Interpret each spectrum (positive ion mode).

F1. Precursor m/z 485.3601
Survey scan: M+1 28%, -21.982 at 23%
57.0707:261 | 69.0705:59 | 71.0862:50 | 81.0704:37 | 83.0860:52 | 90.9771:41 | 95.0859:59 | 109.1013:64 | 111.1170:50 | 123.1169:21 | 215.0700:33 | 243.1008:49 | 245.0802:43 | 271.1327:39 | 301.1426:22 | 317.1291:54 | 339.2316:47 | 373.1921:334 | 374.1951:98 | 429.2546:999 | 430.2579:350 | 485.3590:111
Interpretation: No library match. Formula: undetermined. Fragments with one fitting formula: 111.1170 C8H15+, 109.1013 C8H13+, 95.0859 C7H11+, 83.0860 C6H11+, 71.0862 C5H11+, 69.0705 C5H9+. Retention 930 s. Energy setting: 30.

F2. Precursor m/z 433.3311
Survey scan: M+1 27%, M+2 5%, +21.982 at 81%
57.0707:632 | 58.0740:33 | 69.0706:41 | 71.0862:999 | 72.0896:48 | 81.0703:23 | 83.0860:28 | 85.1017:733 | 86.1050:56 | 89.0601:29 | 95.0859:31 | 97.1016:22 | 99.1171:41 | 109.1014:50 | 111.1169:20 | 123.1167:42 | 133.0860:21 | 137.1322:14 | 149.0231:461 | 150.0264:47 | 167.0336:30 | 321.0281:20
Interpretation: C27H45O4+; most likely C27H44O4 as [M+H]+. No structure assigned. Likely class: Benzene and substituted derivatives. Retention 935 s. Energy setting: 30.
Candidates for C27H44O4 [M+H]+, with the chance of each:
- CC(C)CCCCCCCOC(=O)c1ccccc1C(=O)OCCCCCCC(C)C: 14%
- 2-O-decyl 1-O-nonyl benzene-1,2-dicarboxylate, CCCCCCCCCCOC(=O)c1ccccc1C(=O)OCCCCCCCCC: 9%
- something else: 77%
Fragment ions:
- 57.0707: C4H9+
- 69.0706: C5H9+
- 71.0862: C5H11+
- 85.1017: C6H13+
- 99.1171: C7H15+
- 109.1014: C8H13+
- 149.0231: C8H5O3+

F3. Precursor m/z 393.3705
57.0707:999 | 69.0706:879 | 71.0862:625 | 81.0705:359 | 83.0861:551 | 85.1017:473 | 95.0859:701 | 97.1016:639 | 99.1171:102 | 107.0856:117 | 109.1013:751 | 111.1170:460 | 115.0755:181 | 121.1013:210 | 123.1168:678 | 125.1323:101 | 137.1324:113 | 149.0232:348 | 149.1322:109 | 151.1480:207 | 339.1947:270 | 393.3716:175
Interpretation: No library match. Formula: undetermined. Fragments with one fitting formula: 151.1480 C11H19+, 149.1322 C11H17+, 137.1324 C10H17+, 125.1323 C9H17+, 121.1013 C9H13+, 115.0755 C6H11O2+, 111.1170 C8H15+, 109.1013 C8H13+, 107.0856 C8H11+, 99.1171 C7H15+, 97.1016 C7H13+, 95.0859 C7H11+, 85.1017 C6H13+, 83.0861 C6H11+, 81.0705 C6H9+, 71.0862 C5H11+, 69.0706 C5H9+. The spectrum may be mixed. Retention 932 s. Energy setting: 30.

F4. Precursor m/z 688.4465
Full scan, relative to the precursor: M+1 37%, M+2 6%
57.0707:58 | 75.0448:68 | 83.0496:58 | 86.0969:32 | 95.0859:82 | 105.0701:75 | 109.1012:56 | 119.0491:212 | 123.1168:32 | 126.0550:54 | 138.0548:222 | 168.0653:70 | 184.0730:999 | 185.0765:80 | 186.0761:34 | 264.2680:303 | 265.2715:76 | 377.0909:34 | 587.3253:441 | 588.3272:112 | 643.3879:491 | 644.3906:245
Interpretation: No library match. Formula: undetermined. Fragments with one fitting formula: 138.0548 C7H8NO2+, 126.0550 C6H8NO2+, 109.1012 C8H13+, 105.0701 C8H9+, 95.0859 C7H11+, 83.0496 C5H7O+, 75.0448 C3H7O2+. Retention 935 s. Energy setting: 30.

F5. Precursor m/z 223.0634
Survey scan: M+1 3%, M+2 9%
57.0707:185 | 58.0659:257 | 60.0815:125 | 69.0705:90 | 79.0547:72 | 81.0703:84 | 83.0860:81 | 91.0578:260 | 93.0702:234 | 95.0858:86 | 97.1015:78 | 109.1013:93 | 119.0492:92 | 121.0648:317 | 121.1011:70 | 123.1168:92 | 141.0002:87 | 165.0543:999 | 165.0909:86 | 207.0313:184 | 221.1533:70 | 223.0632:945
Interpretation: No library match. Formula: undetermined. Fragments with one fitting formula: 121.0648 C8H9O+, 97.1015 C7H13+, 95.0858 C7H11+, 93.0702 C7H9+, 83.0860 C6H11+, 81.0703 C6H9+, 79.0547 C6H7+, 69.0705 C5H9+. Retention 935 s. Energy setting: 30.

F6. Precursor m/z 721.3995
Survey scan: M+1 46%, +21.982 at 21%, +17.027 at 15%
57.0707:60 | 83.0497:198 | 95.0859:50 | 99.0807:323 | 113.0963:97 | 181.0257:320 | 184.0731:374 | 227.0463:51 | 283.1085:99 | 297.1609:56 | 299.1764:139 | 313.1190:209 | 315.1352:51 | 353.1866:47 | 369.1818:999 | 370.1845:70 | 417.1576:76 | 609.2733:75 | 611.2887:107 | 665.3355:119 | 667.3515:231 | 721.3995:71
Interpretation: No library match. Formula: undetermined. Fragments with one fitting formula: 113.0963 C7H13O+, 99.0807 C6H11O+, 83.0497 C5H7O+. Retention 932 s. Energy setting: 30.

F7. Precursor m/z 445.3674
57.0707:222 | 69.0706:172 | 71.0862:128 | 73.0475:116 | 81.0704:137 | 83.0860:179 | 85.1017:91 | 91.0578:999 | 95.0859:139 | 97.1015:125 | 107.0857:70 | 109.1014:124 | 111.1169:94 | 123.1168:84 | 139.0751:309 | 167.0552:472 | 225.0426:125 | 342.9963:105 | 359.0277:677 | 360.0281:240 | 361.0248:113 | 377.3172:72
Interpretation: Tentative composition C29H49O3+. This spectrum alone may not be enough to confirm it. Some main peaks are unassigned, so the spectrum may be mixed. The spectrum may be mixed. Retention 933 s. Energy setting: 30.

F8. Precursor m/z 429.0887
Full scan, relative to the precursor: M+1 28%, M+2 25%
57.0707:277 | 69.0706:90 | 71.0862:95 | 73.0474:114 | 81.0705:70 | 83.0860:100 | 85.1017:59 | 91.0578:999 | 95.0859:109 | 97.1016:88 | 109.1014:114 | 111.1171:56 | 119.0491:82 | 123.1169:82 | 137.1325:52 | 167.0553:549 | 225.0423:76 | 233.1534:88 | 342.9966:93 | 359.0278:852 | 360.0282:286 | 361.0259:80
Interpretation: Reads as metal adduct ion. Retention 937 s. Energy setting: 30.

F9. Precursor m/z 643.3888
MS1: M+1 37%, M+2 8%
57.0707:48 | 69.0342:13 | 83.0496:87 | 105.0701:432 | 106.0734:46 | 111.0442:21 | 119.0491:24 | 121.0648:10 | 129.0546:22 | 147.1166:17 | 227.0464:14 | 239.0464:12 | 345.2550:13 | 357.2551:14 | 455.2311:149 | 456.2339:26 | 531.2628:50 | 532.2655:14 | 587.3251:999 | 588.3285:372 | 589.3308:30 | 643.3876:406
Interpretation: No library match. Formula: undetermined. Fragments with one fitting formula: 105.0701 C8H9+, 83.0496 C5H7O+. Retention 932 s. Energy setting: 30.

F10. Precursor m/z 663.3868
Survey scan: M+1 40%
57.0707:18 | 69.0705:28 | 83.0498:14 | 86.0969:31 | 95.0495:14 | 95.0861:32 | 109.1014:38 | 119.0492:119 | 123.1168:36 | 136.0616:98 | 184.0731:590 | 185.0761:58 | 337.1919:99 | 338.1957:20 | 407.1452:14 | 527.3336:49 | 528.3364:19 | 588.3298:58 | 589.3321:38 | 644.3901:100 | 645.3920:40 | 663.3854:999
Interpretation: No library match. Formula: undetermined. Fragments with one fitting formula: 109.1014 C8H13+, 95.0861 C7H11+, 86.0969 C5H12N+. Retention 933 s. Energy setting: 30.

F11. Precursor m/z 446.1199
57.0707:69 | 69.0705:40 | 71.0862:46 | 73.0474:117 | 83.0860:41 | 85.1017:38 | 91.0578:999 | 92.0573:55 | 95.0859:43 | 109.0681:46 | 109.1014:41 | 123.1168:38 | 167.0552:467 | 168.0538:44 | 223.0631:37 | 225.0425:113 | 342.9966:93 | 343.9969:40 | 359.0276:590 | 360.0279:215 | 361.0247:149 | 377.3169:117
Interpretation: Reads as siloxane background ion. Retention 937 s. Energy setting: 30.

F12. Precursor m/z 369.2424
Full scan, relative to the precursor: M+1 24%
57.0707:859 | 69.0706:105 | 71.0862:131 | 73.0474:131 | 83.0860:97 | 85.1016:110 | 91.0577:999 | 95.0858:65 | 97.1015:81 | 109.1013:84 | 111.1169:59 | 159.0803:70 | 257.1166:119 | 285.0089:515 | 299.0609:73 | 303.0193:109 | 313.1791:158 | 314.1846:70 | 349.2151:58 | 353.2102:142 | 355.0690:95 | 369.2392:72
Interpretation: Tentative composition C24H33O3+. May be an in-source fragment. Retention 930 s. Energy setting: 30.

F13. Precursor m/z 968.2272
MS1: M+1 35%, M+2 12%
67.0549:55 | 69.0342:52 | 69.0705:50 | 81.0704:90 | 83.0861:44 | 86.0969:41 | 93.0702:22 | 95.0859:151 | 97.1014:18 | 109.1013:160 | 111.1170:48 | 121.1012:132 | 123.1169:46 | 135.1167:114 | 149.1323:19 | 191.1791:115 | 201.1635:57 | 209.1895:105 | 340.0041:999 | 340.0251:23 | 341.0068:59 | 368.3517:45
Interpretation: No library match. Formula: undetermined. Fragments with one fitting formula: 135.1167 C10H15+, 121.1012 C9H13+, 109.1013 C8H13+, 95.0859 C7H11+, 81.0704 C6H9+, 69.0705 C5H9+, 69.0342 C4H5O+, 67.0549 C5H7+. Retention 936 s. Energy setting: 30.

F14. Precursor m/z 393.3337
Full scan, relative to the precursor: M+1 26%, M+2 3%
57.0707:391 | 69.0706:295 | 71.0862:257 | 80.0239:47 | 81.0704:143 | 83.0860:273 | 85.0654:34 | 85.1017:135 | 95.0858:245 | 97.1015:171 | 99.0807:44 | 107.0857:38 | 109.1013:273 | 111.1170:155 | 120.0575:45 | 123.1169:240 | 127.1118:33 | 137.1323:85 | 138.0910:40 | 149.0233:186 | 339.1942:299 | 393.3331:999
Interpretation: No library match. Formula: undetermined. Fragments with one fitting formula: 137.1323 C10H17+, 127.1118 C8H15O+, 111.1170 C8H15+, 109.1013 C8H13+, 107.0857 C8H11+, 99.0807 C6H11O+, 97.1015 C7H13+, 95.0858 C7H11+, 85.1017 C6H13+, 85.0654 C5H9O+, 83.0860 C6H11+, 81.0704 C6H9+, 80.0239 C3H2N3+, 71.0862 C5H11+, 69.0706 C5H9+. Retention 930 s. Energy setting: 30.

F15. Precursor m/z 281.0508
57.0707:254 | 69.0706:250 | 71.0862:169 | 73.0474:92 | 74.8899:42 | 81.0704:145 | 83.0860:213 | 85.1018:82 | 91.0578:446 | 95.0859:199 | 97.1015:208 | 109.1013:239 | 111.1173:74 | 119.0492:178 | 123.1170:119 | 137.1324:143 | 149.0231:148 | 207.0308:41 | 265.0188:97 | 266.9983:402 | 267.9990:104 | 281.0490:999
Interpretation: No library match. Formula: undetermined. Fragments with one fitting formula: 71.0862 C5H11+. Retention 936 s. Energy setting: 30.

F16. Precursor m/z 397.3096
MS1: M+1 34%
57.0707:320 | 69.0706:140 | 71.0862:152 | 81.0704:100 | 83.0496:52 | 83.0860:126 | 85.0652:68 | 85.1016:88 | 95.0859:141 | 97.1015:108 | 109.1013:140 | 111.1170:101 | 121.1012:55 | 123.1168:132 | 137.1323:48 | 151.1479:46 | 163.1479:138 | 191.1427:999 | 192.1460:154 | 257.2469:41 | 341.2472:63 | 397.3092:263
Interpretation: Tentative composition C27H41O2+. This spectrum alone may not be enough to confirm it. Retention 937 s. Energy setting: 30.
Fragment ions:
- 57.0707: C4H9+
- 69.0706: C5H9+
- 71.0862: C5H11+
- 81.0704: C6H9+
- 83.0496: C5H7O+
- 83.0860: C6H11+
- 85.0652: C5H9O+
- 85.1016: C6H13+
- 95.0859: C7H11+
- 97.1015: C7H13+
- 109.1013: C8H13+
- 111.1170: C8H15+
- 121.1012: C9H13+
- 137.1323: C10H17+
- 151.1479: C11H19+
- 163.1479: C12H19+
- 191.1427: C13H19O+
- 341.2472: C23H33O2+ loss of C4H8
- 397.3092: C27H41O2+ (precursor)

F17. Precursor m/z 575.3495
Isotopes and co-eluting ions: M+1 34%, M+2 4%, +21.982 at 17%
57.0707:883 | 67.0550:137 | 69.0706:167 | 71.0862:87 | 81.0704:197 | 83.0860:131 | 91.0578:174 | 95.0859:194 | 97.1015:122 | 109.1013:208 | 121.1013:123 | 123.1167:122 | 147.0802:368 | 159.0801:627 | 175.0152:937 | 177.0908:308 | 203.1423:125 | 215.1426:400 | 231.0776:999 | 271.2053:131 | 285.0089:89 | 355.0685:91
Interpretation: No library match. Formula: undetermined. Fragments with one fitting formula: 121.1013 C9H13+, 109.1013 C8H13+, 97.1015 C7H13+, 95.0859 C7H11+, 83.0860 C6H11+, 81.0704 C6H9+, 71.0862 C5H11+, 69.0706 C5H9+, 67.0550 C5H7+. Retention 935 s. Energy setting: 30.

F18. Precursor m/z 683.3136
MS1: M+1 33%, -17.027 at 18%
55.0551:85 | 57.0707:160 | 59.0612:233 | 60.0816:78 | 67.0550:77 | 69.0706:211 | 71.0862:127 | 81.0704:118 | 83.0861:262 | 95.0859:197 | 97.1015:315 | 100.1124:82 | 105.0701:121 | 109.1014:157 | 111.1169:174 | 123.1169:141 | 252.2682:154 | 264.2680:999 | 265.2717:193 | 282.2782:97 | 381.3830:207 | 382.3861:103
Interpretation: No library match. Formula: undetermined. Fragments with one fitting formula: 111.1169 C8H15+, 109.1014 C8H13+, 105.0701 C8H9+, 100.1124 C6H14N+, 97.1015 C7H13+, 95.0859 C7H11+, 83.0861 C6H11+, 81.0704 C6H9+, 71.0862 C5H11+, 69.0706 C5H9+. Retention 936 s. Energy setting: 30.

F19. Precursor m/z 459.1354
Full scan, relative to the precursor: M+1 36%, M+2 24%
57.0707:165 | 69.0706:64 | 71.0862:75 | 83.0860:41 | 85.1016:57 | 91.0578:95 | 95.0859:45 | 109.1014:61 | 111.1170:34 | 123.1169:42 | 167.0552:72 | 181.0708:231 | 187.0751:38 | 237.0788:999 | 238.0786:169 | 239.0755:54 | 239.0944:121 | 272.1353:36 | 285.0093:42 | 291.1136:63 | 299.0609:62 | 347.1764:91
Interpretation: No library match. Formula: undetermined. Fragments with one fitting formula: 109.1014 C8H13+, 85.1016 C6H13+, 71.0862 C5H11+, 69.0706 C5H9+. Retention 936 s. Energy setting: 30.

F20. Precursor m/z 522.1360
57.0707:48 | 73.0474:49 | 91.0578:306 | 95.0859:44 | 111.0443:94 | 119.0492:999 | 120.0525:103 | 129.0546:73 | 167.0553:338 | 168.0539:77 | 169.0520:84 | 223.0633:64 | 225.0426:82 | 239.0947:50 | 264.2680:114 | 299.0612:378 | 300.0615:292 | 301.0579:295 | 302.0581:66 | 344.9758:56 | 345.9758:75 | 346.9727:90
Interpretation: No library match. Formula: undetermined. Fragments with one fitting formula: 129.0546 C6H9O3+, 111.0443 C6H7O2+. The spectrum may be mixed. Retention 936 s. Energy setting: 30.

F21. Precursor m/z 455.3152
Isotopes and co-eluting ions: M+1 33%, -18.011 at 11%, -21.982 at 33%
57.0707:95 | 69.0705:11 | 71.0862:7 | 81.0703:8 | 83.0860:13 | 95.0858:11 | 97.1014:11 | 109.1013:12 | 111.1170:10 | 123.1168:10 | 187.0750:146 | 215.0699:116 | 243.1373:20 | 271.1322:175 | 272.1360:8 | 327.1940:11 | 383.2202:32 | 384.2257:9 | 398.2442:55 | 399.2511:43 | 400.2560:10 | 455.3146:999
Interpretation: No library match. Formula: undetermined. Fragments with one fitting formula: 111.1170 C8H15+, 109.1013 C8H13+, 97.1014 C7H13+, 95.0858 C7H11+, 83.0860 C6H11+, 69.0705 C5H9+. Retention 930 s. Energy setting: 30.

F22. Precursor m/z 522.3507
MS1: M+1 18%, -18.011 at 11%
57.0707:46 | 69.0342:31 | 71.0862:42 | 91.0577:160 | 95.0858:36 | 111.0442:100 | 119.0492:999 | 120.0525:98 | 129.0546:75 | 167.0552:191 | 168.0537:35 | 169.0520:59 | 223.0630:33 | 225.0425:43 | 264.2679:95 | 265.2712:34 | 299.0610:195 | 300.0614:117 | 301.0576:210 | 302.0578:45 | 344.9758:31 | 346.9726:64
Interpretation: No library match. Formula: undetermined. Fragments with one fitting formula: 129.0546 C6H9O3+, 111.0442 C6H7O2+. Retention 935 s. Energy setting: 30.

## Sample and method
Sample origin: Cricetulus griseus
Instrument: Thermo Q Exactive Orbitrap
Material: Golgi membrane from CHO cells
Extract: acidified chloroform/methanol (1:2)
Sample metadata: chromatography: Reversed phase; ACQUITY BEH C8 column (2.1 × 100 mm, 1.7 µm); Golgi membrane sample
Title: Analysis of short chain phosphatidylcholine (PC) on the Golgi membrane
